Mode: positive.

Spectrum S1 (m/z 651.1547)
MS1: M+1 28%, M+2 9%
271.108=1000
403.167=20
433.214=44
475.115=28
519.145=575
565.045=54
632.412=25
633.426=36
Tentative formulas, best first: C23H32N4O16P+ (score 0.12, explains 89%). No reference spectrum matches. Observed at 3913 s. Collision energy 35.

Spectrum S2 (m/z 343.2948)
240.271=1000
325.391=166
Ion formula probably C19H39N2O3+. Observed at 3930 s. Collision energy 35.

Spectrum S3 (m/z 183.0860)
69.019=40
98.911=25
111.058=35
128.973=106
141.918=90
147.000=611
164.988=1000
Ion formula probably C6H15O6+. Some main peaks are unassigned, so the spectrum may be mixed. Observed at 3941 s. Collision energy 35.

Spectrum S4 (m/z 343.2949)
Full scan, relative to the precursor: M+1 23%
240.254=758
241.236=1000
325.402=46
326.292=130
Ion formula probably C19H39N2O3+. A better scan would help confirm this. Some main peaks are unassigned, so the spectrum may be mixed. Observed at 3942 s. Collision energy 35.

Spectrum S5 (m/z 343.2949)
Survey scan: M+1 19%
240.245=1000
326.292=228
Ion formula probably C19H39N2O3+. Confidence 0.85. Observed at 3944 s. Collision energy 35.

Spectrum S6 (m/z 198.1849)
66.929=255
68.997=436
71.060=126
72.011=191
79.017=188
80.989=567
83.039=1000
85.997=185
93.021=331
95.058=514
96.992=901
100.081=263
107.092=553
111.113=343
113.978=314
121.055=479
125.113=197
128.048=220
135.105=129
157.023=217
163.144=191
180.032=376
Ion formula probably C12H24NO+. Some main peaks are unassigned, so the spectrum may be mixed. Observed at 3946 s. Collision energy 35.

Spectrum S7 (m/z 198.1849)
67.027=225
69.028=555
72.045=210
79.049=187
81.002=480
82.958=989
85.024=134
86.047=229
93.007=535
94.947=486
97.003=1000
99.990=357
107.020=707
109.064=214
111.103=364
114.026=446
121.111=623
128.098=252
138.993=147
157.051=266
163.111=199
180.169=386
Ion formula probably C12H24NO+. A better scan would help confirm this. Some main peaks are unassigned, so the spectrum may be mixed. The spectrum may be mixed. Observed at 3964 s. Collision energy 35.

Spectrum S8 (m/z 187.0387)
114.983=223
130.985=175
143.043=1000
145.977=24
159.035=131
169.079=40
Likely inorganic or metal-containing ion. A better scan would help confirm this. Confidence 0.78. Observed at 3976 s. Collision energy 35.

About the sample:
Listed for the study as a whole: Petroselinum crispum, blank sample
Mass spectrometer: LTQ-FT (Thermo Fisher Scientific)
Sample: cultivar: Paramount; treatment: cultivation shelf grown; tissue: shoot
Data set: LC-MS analysis of parsley
Repository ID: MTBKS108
